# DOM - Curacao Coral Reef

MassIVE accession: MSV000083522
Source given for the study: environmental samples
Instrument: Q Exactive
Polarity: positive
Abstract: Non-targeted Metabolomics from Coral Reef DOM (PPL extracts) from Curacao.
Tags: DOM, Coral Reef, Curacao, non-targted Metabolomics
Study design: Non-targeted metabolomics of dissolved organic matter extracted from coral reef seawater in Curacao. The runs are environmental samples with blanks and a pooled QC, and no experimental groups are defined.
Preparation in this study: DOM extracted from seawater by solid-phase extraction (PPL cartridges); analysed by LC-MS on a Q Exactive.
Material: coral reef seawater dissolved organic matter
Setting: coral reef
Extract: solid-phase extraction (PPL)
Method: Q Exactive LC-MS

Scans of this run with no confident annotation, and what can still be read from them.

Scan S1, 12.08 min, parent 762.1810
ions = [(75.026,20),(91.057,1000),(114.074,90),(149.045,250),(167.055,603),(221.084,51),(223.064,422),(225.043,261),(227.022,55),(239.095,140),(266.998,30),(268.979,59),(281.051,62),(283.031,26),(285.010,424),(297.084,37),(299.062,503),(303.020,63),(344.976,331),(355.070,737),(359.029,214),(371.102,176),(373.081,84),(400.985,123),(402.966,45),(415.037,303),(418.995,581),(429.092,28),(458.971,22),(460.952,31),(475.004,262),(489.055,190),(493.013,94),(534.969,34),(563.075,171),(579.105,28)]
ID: Reads as siloxane background ion.

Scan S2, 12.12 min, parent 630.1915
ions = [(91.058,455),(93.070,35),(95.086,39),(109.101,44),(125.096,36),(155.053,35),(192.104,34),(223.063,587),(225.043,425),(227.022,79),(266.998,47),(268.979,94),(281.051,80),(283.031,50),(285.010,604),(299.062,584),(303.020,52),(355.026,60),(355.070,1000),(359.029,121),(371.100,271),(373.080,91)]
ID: Reads as siloxane background ion.

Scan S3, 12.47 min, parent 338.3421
ions = [(79.054,45,"C6H7+"),(81.070,348,"C6H9+"),(83.086,640,"C6H11+"),(85.101,158,"C6H13+"),(86.060,118,"C4H8NO+"),(93.070,166,"C7H9+"),(95.086,389,"C7H11+"),(97.065,194,"C6H9O+"),(97.101,679,"C7H13+"),(100.076,225,"C5H10NO+"),(107.085,175,"C8H11+"),(109.101,282,"C8H13+"),(111.080,186,"C7H11O+"),(111.117,290,"C8H15+"),(114.091,251,"C6H12NO+"),(121.101,266,"C9H13+"),(123.117,147,"C9H15+"),(125.096,162,"C8H13O+"),(125.132,100,"C9H17+"),(128.107,139,"C7H14NO+"),(135.117,321,"C10H15+"),(137.132,58,"C10H17+"),(139.112,107,"C9H15O+"),(142.123,73,"C8H16NO+"),(149.132,260,"C11H17+"),(151.148,46,"C11H19+"),(153.127,61,"C10H17O+"),(156.138,51,"C9H18NO+"),(163.148,126,"C12H19+"),(177.164,95,"C13H21+"),(191.179,45),(205.195,63),(219.210,44),(303.305,368,"C22H39+ loss of H2O + NH3"),(321.315,398,"C22H41O+ loss of NH3"),(338.342,1000,"precursor")]
ID: Likely formula C22H43NO ([M+H]+, ion C22H44NO+). Class: Fatty Acyls.

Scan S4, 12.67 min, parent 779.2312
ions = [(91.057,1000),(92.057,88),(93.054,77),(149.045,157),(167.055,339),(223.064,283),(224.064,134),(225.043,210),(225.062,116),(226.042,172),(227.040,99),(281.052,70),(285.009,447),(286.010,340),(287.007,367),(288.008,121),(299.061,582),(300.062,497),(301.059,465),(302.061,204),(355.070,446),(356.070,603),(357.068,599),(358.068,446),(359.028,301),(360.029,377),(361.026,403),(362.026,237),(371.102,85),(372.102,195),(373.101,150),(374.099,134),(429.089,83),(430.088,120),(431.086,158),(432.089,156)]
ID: Low-mass fragments fit 93.054 C3H9O3+.

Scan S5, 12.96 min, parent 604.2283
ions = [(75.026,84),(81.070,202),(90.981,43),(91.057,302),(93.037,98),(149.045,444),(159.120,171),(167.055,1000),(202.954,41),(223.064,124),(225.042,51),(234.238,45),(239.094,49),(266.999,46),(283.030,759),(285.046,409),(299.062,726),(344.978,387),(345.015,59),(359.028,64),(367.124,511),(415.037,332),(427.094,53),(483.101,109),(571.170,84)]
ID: Reads as siloxane background ion.

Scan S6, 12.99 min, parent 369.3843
ions = [(86.096,23),(87.977,12),(95.085,18),(173.988,13),(259.054,10),(324.326,1000,"C21H42NO+ loss of C2H7N"),(369.384,627,"precursor")]
ID: [M+H]+ of C23H48N2O; probably Stearamidopropyl dimethylamine, CCCCCCCCCCCCCCCCCC(=O)NCCCN(C)C or a near isomer. Class: Fatty Acyls.
Ranked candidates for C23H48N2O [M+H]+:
Stearamidopropyl dimethylamine, CCCCCCCCCCCCCCCCCC(=O)NCCCN(C)C (0.81)
other (0.19)

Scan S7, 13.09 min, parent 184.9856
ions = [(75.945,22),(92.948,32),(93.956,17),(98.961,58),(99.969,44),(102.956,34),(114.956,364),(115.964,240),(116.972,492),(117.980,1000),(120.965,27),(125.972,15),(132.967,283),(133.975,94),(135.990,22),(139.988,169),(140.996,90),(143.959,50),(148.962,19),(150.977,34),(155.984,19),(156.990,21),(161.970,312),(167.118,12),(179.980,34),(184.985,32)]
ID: Reads as inorganic or metal-containing ion.

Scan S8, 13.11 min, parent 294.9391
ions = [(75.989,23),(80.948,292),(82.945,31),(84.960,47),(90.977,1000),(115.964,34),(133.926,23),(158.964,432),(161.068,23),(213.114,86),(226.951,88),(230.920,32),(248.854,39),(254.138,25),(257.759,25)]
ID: Reads as inorganic or metal-containing ion.
